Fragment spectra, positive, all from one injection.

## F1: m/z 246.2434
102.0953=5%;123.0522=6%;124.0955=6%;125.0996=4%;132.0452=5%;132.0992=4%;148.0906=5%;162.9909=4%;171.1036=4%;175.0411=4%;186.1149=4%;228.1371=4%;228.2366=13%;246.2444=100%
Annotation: Tentative composition C14H32NO2+. tR 4.3 min.

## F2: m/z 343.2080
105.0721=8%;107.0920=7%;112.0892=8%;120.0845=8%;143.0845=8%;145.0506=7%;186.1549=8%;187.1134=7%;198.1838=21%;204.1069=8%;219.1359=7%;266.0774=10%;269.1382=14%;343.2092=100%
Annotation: Unassigned. tR 3.8 min.

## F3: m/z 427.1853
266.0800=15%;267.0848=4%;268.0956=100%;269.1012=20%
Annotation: Tentative composition C23H27N2O6+. Estimated probability 0.68. tR 4.0 min.

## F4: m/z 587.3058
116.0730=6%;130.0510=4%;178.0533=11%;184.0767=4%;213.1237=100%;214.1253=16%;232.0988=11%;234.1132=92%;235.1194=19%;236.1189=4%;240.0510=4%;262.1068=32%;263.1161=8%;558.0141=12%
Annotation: Tentative composition C30H43N4O8+. Another ion of the same compound would help confirm this. Estimated probability 0.73. tR 4.0 min.

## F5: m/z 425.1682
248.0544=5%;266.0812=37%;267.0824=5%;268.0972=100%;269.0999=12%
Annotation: Tentative composition C23H25N2O6+. Estimated probability 0.61. tR 4.0 min.

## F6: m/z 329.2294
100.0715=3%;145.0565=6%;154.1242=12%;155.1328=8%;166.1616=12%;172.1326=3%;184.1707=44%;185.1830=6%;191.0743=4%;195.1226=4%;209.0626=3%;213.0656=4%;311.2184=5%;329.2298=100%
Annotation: By mass alone: 154.1242 C9H16NO+. tR 3.7 min.

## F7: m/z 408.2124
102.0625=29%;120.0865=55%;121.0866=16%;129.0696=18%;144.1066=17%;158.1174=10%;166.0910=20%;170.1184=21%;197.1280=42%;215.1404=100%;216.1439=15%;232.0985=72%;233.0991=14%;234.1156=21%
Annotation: Tentatively Glu-Ile-Phe, CCC(C)C(NC(=O)C(N)CCC(=O)O)C(=O)NC(Cc1ccccc1)C(=O)O or a related isomer (C20H29N3O6, [M+H]+). Class: Polypeptides. Estimated probability 0.52. tR 3.0 min.
Possible structures for C20H29N3O6 [M+H]+ (probability): Glu-Ile-Phe, CCC(C)C(NC(=O)C(N)CCC(=O)O)C(=O)NC(Cc1ccccc1)C(=O)O, p=0.23; Glu-Leu-Phe, CC(C)CC(NC(=O)C(N)CCC(=O)O)C(=O)NC(Cc1ccccc1)C(=O)O, p=0.05; other, p=0.72

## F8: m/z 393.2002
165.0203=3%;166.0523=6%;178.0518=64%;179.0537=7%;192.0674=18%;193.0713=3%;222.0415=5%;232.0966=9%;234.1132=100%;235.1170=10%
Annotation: Tentative composition C20H29N2O6+. Estimated probability 0.66. tR 4.0 min.

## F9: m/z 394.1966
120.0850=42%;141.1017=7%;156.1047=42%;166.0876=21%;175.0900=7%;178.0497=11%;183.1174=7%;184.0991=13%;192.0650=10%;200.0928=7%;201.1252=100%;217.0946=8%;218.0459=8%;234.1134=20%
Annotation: Tentatively Asp-Leu-Phe, CC(C)CC(NC(=O)C(N)CC(=O)O)C(=O)NC(Cc1ccccc1)C(=O)O or a related isomer (C19H27N3O6, [M+H]+). Class: Polypeptides. Estimated probability 0.51. tR 3.1 min.
Possible structures for C19H27N3O6 [M+H]+ (probability): Asp-Leu-Phe, CC(C)CC(NC(=O)C(N)CC(=O)O)C(=O)NC(Cc1ccccc1)C(=O)O, p=0.06; Asp-Ile-Phe, CCC(C)C(NC(=O)C(N)CC(=O)O)C(=O)NC(Cc1ccccc1)C(=O)O, p=0.05; other, p=0.89

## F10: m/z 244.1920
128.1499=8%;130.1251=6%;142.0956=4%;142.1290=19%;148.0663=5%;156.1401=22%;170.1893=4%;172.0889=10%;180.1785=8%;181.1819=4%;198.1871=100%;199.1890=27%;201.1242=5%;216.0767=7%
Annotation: Losses from the precursor: CH2O2 to 198.1871. Tentative composition C13H26NO3+. Class: Carboxylic acids and derivatives. A better scan would help confirm this. Estimated probability 0.82. tR 3.4 min.

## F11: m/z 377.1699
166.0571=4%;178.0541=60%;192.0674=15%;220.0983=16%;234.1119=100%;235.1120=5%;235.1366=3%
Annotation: Likely formula C19H24N2O6 ([M+H]+, ion C19H25N2O6+). Estimated probability 0.80. tR 3.6 min.
Possible structures for C19H24N2O6 [M+H]+ (probability): CC(C)CC(C(=O)N1CCCC1C(=O)O)N1Cc2c(O)cc(O)cc2C1=O (in silico), p=0.18; other, p=0.82

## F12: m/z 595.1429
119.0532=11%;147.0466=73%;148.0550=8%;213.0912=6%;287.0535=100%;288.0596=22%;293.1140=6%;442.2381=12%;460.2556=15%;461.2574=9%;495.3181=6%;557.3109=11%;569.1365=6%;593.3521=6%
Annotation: The ion is C30H27O13+. A better scan would help confirm this. Much of the strong signal is not assigned to this ion. tR 3.9 min.

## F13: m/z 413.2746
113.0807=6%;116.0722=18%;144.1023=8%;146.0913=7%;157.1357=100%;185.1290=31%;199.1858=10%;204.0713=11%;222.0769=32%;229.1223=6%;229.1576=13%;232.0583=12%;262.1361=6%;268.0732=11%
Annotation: Tentative composition C20H37N4O5+. Much of the strong signal is not assigned to this ion. tR 3.1 min.

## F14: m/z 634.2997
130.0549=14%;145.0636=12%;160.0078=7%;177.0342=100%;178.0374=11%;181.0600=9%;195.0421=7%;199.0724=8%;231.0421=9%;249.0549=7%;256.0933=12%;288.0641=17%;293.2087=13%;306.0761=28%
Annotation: Tentative composition C28H48N3O11S+. Estimated probability 0.81. tR 4.0 min.

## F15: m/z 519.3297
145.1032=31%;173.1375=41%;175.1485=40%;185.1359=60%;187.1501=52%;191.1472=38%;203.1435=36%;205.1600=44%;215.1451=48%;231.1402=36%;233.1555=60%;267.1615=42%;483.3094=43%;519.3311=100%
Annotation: Losses from the precursor: 2 H2O to 483.3094. Tentative composition C30H47O7+. Estimated probability 0.61. tR 4.1 min.

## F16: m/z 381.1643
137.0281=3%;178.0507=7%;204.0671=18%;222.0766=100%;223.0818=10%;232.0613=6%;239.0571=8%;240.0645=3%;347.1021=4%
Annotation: Likely formula C18H24N2O7 ([M+H]+, ion C18H25N2O7+). Class: Carboxylic acids and derivatives. Estimated probability 0.80. tR 3.2 min.

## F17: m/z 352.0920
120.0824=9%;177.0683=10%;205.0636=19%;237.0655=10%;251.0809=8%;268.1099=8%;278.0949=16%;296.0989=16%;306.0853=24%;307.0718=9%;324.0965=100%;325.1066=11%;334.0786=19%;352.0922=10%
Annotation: Losses from the precursor: C2H2O3 to 278.0949. By mass alone: 120.0824 C8H10N+. tR 3.0 min.

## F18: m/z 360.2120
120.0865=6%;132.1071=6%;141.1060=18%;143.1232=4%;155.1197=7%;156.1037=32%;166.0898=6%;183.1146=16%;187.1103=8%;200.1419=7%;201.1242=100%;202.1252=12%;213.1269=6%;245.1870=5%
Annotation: Likely formula C16H29N3O6 ([M+H]+, ion C16H30N3O6+). Estimated probability 0.71. tR 2.9 min.

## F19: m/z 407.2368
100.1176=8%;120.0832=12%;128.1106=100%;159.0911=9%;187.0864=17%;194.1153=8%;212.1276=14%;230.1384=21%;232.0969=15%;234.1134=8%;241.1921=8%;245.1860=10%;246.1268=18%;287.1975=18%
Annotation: Tentative composition C18H35N2O8+. Much of the strong signal is not assigned to this ion. tR 3.3 min.

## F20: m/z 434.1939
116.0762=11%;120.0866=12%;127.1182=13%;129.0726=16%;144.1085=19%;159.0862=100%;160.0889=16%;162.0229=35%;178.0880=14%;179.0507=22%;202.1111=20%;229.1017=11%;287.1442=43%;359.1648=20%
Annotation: Losses from the precursor: C2H5NO2 to 359.1648. The ion is C18H32N3O7S+. A better scan would help confirm this. tR 3.4 min.

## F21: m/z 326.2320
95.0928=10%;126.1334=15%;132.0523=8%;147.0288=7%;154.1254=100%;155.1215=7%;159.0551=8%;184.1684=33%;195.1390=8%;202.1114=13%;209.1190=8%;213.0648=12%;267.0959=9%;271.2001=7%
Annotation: Tentative composition C18H32NO4+. Much of the strong signal is not assigned to this ion. tR 3.7 min.

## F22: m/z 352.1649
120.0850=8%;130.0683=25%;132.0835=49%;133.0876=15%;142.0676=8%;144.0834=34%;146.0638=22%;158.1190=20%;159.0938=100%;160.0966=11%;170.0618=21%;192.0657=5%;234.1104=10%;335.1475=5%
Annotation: The ion is C20H22N3O3+. A better scan would help confirm this. tR 3.3 min.

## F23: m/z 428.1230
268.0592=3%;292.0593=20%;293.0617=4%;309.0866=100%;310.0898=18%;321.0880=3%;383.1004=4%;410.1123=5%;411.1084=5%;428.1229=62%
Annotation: Tentative composition C24H18N3O5+. Estimated probability 0.65. tR 3.6 min.

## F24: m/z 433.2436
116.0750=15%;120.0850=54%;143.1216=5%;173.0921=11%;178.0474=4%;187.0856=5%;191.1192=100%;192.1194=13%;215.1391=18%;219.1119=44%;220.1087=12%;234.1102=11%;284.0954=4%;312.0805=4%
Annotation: Likely formula C22H32N4O5 ([M+H]+, ion C22H33N4O5+). Estimated probability 0.85. tR 3.0 min.
Possible structures for C22H32N4O5 [M+H]+ (probability): CC(NC(=O)C(N)Cc1ccccc1)C(=O)NC(C(=O)N1CCCC1C(=O)O)C(C)C (in silico), p=0.06; CC(N)C(=O)NC(Cc1ccccc1)C(=O)NC(C(=O)N1CCCC1C(=O)O)C(C)C (in silico), p=0.04; other, p=0.90

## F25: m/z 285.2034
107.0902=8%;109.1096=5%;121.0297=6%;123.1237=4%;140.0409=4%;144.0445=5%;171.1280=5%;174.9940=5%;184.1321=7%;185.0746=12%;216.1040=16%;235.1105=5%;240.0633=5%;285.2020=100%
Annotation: Unknown. tR 3.5 min.

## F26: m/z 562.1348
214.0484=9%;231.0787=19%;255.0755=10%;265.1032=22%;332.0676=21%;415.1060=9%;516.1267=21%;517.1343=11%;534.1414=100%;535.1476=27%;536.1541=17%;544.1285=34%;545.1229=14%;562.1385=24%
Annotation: Losses from the precursor: H2O to 544.1285, CO to 534.1414. tR 3.8 min.

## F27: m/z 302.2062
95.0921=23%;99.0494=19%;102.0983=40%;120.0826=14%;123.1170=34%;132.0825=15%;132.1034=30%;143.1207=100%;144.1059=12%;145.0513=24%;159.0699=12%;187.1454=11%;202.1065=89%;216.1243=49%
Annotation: Tentative composition C14H28N3O4+. A better scan would help confirm this. tR 3.0 min.

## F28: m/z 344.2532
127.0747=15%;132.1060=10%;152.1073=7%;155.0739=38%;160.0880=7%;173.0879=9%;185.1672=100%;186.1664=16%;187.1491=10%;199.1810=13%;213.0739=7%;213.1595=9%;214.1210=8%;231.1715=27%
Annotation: Tentative composition C17H34N3O4+. Estimated probability 0.84. tR 3.0 min.
Possible structures for C17H33N3O4 [M+H]+ (probability): Val-Ile-Ile, CCC(C)C(NC(=O)C(NC(=O)C(N)C(C)C)C(C)CC)C(=O)O, p=0.11; Ile-Val-Ile, CCC(C)C(N)C(=O)NC(C(=O)NC(C(=O)O)C(C)CC)C(C)C, p=0.07; Leu-Val-Leu, CC(C)CC(N)C(=O)NC(C(=O)NC(CC(C)C)C(=O)O)C(C)C, p=0.05; Ile-Val-Leu, CCC(C)C(N)C(=O)NC(C(=O)NC(CC(C)C)C(=O)O)C(C)C, p=0.04; Val-Ile-Leu, CCC(C)C(NC(=O)C(N)C(C)C)C(=O)NC(CC(C)C)C(=O)O, p=0.03; other, p=0.70

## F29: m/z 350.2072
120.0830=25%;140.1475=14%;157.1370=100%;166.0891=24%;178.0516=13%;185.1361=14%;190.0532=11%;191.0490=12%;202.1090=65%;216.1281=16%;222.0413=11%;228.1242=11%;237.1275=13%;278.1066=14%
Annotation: Tentative composition C18H28N3O4+. Much of the strong signal is not assigned to this ion. tR 3.1 min.

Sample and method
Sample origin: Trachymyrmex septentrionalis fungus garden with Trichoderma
MS platform: impact
Extract: dichloromethane-methanol 2:1
Material: fungus garden
Study: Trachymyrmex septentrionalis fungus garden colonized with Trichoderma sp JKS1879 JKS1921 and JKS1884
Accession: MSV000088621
